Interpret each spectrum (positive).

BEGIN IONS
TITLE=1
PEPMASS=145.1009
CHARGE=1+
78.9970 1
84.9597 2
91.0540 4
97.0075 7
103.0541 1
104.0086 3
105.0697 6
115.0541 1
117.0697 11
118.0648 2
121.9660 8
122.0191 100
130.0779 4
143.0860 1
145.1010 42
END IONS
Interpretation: Ion formula C11H13+; adduct and structure open. Some main peaks are unassigned, so the spectrum may be mixed. Retention time: 3.5 min.

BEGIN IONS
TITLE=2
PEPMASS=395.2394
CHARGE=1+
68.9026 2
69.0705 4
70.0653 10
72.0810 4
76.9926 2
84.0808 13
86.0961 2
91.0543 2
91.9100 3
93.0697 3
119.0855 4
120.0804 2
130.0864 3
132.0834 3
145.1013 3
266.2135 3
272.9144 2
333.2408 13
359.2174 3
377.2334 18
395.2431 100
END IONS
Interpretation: Mass differences fit 2 H2O to 359.2174. Fragments with one fitting formula: 145.1013 C11H13+, 130.0864 C6H12NO2+, 120.0804 C8H10N+, 119.0855 C9H11+, 93.0697 C7H9+, 91.0543 C7H7+, 86.0961 C5H12N+, 84.0808 C5H10N+, 72.0810 C4H10N+, 70.0653 C4H8N+, 69.0705 C5H9+. Often a marker: 84.0808 (lysine or pipecolate immonium), 70.0653 (proline immonium); isomers are possible. Retention time: 3.6 min.

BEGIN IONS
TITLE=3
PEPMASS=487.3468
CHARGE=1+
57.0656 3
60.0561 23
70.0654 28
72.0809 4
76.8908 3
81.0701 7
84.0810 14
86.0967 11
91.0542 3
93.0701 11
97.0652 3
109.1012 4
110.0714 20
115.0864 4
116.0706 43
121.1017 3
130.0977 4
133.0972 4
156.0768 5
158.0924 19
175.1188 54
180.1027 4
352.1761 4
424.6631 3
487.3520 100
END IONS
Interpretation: Fragments with one fitting formula: 158.0924 C6H12N3O2+, 156.0768 C6H10N3O2+, 133.0972 C5H13N2O2+, 121.1017 C9H13+, 116.0706 C5H10NO2+, 115.0864 C5H11N2O+, 110.0714 C5H8N3+, 109.1012 C8H13+, 97.0652 C6H9O+, 93.0701 C7H9+, 91.0542 C7H7+, 86.0967 C5H12N+, 84.0810 C5H10N+, 81.0701 C6H9+, 72.0809 C4H10N+, 70.0654 C4H8N+. Often a marker: 110.0714 (histidine immonium), 86.0967 (leucine or isoleucine immonium), 84.0810 (lysine or pipecolate immonium); isomers are possible. Retention time: 3.5 min.

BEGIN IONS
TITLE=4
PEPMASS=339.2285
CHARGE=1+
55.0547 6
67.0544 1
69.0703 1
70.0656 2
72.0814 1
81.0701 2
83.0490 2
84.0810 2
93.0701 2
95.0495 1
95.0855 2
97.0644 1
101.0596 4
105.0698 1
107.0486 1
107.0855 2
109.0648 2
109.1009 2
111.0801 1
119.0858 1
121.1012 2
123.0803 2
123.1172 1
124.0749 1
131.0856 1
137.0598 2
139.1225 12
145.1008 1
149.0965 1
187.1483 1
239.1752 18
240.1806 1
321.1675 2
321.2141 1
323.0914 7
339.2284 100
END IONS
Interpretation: Tentative composition C18H31N2O4+. A better scan would help confirm this. Confidence 0.82. Retention time: 3.5 min.
Assigned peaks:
  339.2284 = precursor
  239.1752 = C13H23N2O2+
  187.1483 = C14H19+
  149.0965 = C10H13O+
  145.1008 = C11H13+
  139.1225 = C8H15N2+
  137.0598 = C8H9O2+
  131.0856 = C10H11+
  124.0749 = C7H10NO+
  123.1172 = C9H15+
  123.0803 = C8H11O+
  121.1012 = C9H13+
  119.0858 = C9H11+
  111.0801 = C7H11O+
  109.1009 = C8H13+
  109.0648 = C7H9O+
  107.0855 = C8H11+
  107.0486 = C7H7O+
  105.0698 = C8H9+
  101.0596 = C5H9O2+
  97.0644 = C6H9O+
  95.0855 = C7H11+
  95.0495 = C6H7O+
  93.0701 = C7H9+
  84.0810 = C5H10N+
  83.0490 = C5H7O+
  81.0701 = C6H9+
  72.0814 = C4H10N+
  70.0656 = C4H8N+
  69.0703 = C5H9+
  67.0544 = C5H7+
  55.0547 = C4H7+

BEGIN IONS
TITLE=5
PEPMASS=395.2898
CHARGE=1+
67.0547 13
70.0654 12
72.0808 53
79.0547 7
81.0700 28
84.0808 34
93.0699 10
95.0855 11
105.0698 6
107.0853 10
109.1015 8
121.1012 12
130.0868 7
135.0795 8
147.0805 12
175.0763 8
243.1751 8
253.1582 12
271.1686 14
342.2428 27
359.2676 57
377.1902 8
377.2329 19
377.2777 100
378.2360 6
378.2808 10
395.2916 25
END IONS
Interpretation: Likely formula C22H38N2O4 ([M+H]+, ion C22H39N2O4+). Confidence 0.89. Retention time: 3.4 min.
Assigned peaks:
  395.2916 = precursor
  359.2676 = C22H35N2O2+ (loss of 2 H2O)
  342.2428 = C22H32NO2+ (loss of 2 H2O + NH3)
  147.0805 = C10H11O+
  135.0795 = C9H11O+
  130.0868 = C6H12NO2+
  121.1012 = C9H13+
  109.1015 = C8H13+
  107.0853 = C8H11+
  105.0698 = C8H9+
  95.0855 = C7H11+
  93.0699 = C7H9+
  84.0808 = C5H10N+
  81.0700 = C6H9+
  79.0547 = C6H7+
  72.0808 = C4H10N+
  70.0654 = C4H8N+
  67.0547 = C5H7+

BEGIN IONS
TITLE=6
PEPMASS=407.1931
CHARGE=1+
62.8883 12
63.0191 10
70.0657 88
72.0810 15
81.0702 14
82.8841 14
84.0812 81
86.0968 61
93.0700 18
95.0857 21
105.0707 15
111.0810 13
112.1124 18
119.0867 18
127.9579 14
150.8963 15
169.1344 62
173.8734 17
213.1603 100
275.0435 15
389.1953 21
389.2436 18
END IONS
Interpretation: Likely formula C22H28N2O4 ([M+Na]+, ion C22H28N2NaO4+). Another ion of the same compound would help confirm this. Confidence 0.89. Retention time: 3.5 min.
Assigned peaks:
  213.1603 = C11H21N2O2+
  169.1344 = C9H17N2O+
  112.1124 = C7H14N+
  111.0810 = C7H11O+
  105.0707 = C8H9+
  95.0857 = C7H11+
  93.0700 = C7H9+
  86.0968 = C5H12N+
  84.0812 = C5H10N+
  81.0702 = C6H9+
  72.0810 = C4H10N+
  70.0657 = C4H8N+

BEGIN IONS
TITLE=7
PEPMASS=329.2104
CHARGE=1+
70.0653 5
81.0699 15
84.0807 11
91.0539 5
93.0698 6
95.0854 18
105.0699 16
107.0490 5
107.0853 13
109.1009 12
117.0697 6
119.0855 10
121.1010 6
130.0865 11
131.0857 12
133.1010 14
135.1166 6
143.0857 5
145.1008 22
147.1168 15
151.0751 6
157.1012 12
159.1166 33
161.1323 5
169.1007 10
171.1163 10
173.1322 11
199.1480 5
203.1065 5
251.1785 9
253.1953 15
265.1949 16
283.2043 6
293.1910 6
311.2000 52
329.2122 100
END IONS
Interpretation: Mass differences fit H2O to 311.2000, CH2O2 to 283.2043, CH2O2 + H2O to 265.1949. Fragments with one fitting formula: 173.1322 C13H17+, 171.1163 C13H15+, 169.1007 C13H13+, 161.1323 C12H17+, 159.1166 C12H15+, 157.1012 C12H13+, 147.1168 C11H15+, 145.1008 C11H13+, 143.0857 C11H11+, 135.1166 C10H15+, 133.1010 C10H13+, 131.0857 C10H11+, 121.1010 C9H13+, 119.0855 C9H11+, 117.0697 C9H9+, 109.1009 C8H13+, 107.0853 C8H11+, 107.0490 C7H7O+, 105.0699 C8H9+, 95.0854 C7H11+, 93.0698 C7H9+, 91.0539 C7H7+, 84.0807 C5H10N+, 81.0699 C6H9+, 70.0653 C4H8N+. Often a marker: 84.0807 (lysine or pipecolate immonium); isomers are possible. Retention time: 3.4 min.

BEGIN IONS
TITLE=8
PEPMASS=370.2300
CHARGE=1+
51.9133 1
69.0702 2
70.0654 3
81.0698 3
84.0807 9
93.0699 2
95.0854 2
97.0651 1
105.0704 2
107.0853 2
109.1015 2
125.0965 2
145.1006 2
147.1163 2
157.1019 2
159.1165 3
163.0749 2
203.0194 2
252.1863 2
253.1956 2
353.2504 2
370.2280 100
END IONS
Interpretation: Fragments with one fitting formula: 159.1165 C12H15+, 147.1163 C11H15+, 145.1006 C11H13+, 125.0965 C8H13O+, 109.1015 C8H13+, 107.0853 C8H11+, 105.0704 C8H9+, 97.0651 C6H9O+, 95.0854 C7H11+, 93.0699 C7H9+, 84.0807 C5H10N+, 81.0698 C6H9+, 70.0654 C4H8N+, 69.0702 C5H9+. Often a marker: 84.0807 (lysine or pipecolate immonium), 70.0654 (proline immonium); isomers are possible. Retention time: 3.4 min.

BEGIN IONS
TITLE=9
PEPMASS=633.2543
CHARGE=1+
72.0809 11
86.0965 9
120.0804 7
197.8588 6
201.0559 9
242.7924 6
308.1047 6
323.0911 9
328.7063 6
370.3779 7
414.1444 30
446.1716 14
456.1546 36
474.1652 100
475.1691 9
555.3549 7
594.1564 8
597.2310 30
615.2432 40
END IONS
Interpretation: Likely formula C33H36N4O9 ([M+H]+, ion C33H37N4O9+). Confidence 0.75. Retention time: 3.4 min.
Assigned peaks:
  615.2432 = C33H35N4O8+ (loss of H2O)
  474.1652 = C26H24N3O6+
  456.1546 = C26H22N3O5+
  446.1716 = C25H24N3O5+
  414.1444 = C24H20N3O4+
  120.0804 = C8H10N+
  86.0965 = C5H12N+
  72.0809 = C4H10N+

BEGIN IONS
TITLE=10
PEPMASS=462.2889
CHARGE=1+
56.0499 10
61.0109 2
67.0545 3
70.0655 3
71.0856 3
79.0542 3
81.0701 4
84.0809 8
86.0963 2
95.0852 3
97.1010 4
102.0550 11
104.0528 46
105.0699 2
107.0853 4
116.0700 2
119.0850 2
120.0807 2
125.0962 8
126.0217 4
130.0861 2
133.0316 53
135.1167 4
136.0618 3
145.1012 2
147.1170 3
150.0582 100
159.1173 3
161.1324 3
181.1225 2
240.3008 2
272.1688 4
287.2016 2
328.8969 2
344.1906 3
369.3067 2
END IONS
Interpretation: Tentative composition C23H44NO6S+. Confidence 0.72. Retention time: 3.5 min.
Assigned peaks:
  150.0582 = C5H12NO2S+
  135.1167 = C10H15+
  133.0316 = C5H9O2S+
  125.0962 = C8H13O+
  107.0853 = C8H11+
  104.0528 = C4H10NS+
  102.0550 = C4H8NO2+
  97.1010 = C7H13+
  84.0809 = C5H10N+
  81.0701 = C6H9+
  56.0499 = C3H6N+

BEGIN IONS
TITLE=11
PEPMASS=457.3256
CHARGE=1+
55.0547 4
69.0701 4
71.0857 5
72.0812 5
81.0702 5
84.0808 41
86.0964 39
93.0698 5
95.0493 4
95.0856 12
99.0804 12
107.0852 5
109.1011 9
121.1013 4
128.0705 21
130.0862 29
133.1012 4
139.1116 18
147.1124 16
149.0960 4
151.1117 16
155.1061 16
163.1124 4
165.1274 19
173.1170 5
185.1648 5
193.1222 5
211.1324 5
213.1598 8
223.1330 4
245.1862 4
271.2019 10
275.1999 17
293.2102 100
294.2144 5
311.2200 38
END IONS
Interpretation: Fragments with one fitting formula: 165.1274 C11H17O+, 151.1117 C10H15O+, 147.1124 C6H15N2O2+, 139.1116 C9H15O+, 130.0862 C6H12NO2+, 128.0705 C6H10NO2+, 109.1011 C8H13+, 99.0804 C6H11O+, 95.0856 C7H11+, 86.0964 C5H12N+, 84.0808 C5H10N+, 81.0702 C6H9+. Often a marker: 86.0964 (leucine or isoleucine immonium), 84.0808 (lysine or pipecolate immonium); isomers are possible. Retention time: 3.4 min.

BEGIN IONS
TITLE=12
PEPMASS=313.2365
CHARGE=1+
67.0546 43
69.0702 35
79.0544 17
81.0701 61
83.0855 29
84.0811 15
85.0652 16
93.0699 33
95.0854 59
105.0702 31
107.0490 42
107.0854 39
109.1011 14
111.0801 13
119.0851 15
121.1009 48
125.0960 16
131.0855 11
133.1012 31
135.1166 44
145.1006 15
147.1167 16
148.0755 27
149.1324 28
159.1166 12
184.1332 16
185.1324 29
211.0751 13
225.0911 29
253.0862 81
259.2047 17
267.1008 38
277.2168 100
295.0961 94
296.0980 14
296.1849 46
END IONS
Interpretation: Mass differences fit 2 H2O to 277.2168, 3 H2O to 259.2047. Fragments with one fitting formula: 149.1324 C11H17+, 135.1166 C10H15+, 125.0960 C8H13O+, 121.1009 C9H13+, 109.1011 C8H13+, 107.0854 C8H11+, 107.0490 C7H7O+, 105.0702 C8H9+, 95.0854 C7H11+, 93.0699 C7H9+, 85.0652 C5H9O+, 84.0811 C5H10N+, 83.0855 C6H11+, 81.0701 C6H9+, 79.0544 C6H7+, 69.0702 C5H9+, 67.0546 C5H7+. Retention time: 3.5 min.

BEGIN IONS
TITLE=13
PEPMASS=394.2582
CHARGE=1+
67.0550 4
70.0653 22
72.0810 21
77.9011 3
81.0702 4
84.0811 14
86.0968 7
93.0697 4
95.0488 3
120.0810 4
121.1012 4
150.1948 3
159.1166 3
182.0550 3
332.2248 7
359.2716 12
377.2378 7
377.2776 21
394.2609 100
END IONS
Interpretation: Tentative composition C22H36NO5+. Confidence 0.63. Retention time: 3.5 min.
Assigned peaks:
  394.2609 = precursor
  159.1166 = C12H15+
  121.1012 = C9H13+
  120.0810 = C8H10N+
  95.0488 = C6H7O+
  93.0697 = C7H9+
  86.0968 = C5H12N+
  84.0811 = C5H10N+
  81.0702 = C6H9+
  72.0810 = C4H10N+
  70.0653 = C4H8N+
  67.0550 = C5H7+

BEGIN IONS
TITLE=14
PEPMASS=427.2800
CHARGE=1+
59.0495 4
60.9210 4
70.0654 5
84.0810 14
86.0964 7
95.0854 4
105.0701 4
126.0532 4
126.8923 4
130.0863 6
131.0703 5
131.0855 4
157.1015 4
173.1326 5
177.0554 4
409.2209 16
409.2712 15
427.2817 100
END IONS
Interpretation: Likely formula C11H19NO3 ([2M+H]+, ion C22H39N2O6+). Another ion of the same compound would help confirm this. Confidence 0.71. Retention time: 3.5 min.
Assigned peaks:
  427.2817 = precursor
  409.2712 = C22H37N2O5+ (loss of H2O)
  177.0554 = C10H9O3+
  173.1326 = C13H17+
  157.1015 = C12H13+
  131.0855 = C10H11+
  131.0703 = C6H11O3+
  130.0863 = C6H12NO2+
  105.0701 = C8H9+
  95.0854 = C7H11+
  86.0964 = C5H12N+
  84.0810 = C5H10N+
  70.0654 = C4H8N+
  59.0495 = C3H7O+

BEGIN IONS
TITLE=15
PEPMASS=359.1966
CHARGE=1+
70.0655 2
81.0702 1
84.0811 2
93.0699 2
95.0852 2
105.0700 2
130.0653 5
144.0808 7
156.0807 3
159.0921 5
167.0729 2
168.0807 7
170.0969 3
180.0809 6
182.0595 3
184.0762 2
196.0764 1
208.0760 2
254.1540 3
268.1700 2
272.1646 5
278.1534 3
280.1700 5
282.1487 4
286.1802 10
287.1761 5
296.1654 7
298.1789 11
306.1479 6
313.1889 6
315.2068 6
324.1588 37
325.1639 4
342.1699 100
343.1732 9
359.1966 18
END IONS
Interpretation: Likely formula C20H26N2O4 ([M+H]+, ion C20H27N2O4+). Confidence 0.90. Retention time: 3.5 min.
Ranked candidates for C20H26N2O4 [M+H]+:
  O=C(O)CCCCCCCC1NC(C(=O)O)Cc2c1[nH]c1ccccc21 (in silico): 0.17
  other: 0.83
Assigned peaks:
  359.1966 = precursor
  342.1699 = C20H24NO4+ (loss of NH3)
  324.1588 = C20H22NO3+ (loss of H2O + NH3)
  315.2068 = C19H27N2O2+ (loss of CO2)
  306.1479 = C20H20NO2+ (loss of 2 H2O + NH3)
  298.1789 = C19H24NO2+ (loss of CH3NO2)
  296.1654 = C19H22NO2+ (loss of CH5NO2)
  287.1761 = C17H23N2O2+ (loss of C3H4O2)
  286.1802 = C18H24NO2+ (loss of C2H3NO2)
  282.1487 = C18H20NO2+ (loss of C2H7NO2)
  280.1700 = C19H22NO+ (loss of CH5NO3)
  272.1646 = C17H22NO2+ (loss of C3H5NO2)
  180.0809 = C13H10N+
  168.0807 = C12H10N+
  159.0921 = C10H11N2+
  144.0808 = C10H10N+
  130.0653 = C9H8N+

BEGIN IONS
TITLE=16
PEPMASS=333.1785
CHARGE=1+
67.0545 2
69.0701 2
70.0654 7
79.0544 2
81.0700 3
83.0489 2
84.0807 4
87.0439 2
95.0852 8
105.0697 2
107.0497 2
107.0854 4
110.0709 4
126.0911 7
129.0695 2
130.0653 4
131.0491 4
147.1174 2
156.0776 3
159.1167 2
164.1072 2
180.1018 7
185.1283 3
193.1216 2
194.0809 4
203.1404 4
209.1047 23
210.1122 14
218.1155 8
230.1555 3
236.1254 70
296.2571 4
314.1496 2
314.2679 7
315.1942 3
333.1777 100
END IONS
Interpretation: Likely formula C16H26N2O4 ([M+Na]+, ion C16H26N2NaO4+). A better scan would help confirm this. Confidence 0.86. Retention time: 3.5 min.
Assigned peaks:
  333.1777 = precursor
  236.1254 = C11H19NNaO3+ (loss of C5H7NO)
  218.1155 = C11H17NNaO2+
  210.1122 = C11H16NO3+
  209.1047 = C11H15NO3+•
  203.1404 = C12H20NaO+
  194.0809 = C10H12NO3+
  185.1283 = C9H17N2O2+
  180.1018 = C10H14NO2+
  156.0776 = C9H11NNa+
  131.0491 = C9H7O+
  130.0653 = C9H8N+
  126.0911 = C7H12NO+
  107.0854 = C8H11+
  95.0852 = C7H11+
  84.0807 = C5H10N+
  81.0700 = C6H9+
  70.0654 = C4H8N+

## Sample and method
Species: Mus musculus
MS platform: Q Exactive
Treatment: BBS (control)
Method: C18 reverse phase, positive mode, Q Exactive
Material: stool
Strain: C57BL/6N
Time: pre sleep deprivation
Latitude and longitude as deposited: 42.06 N, 87.67 W
Extract: methanol-water (1:1)
Sleep: ad libitum
Study: ONR Primary - Stool
Accession: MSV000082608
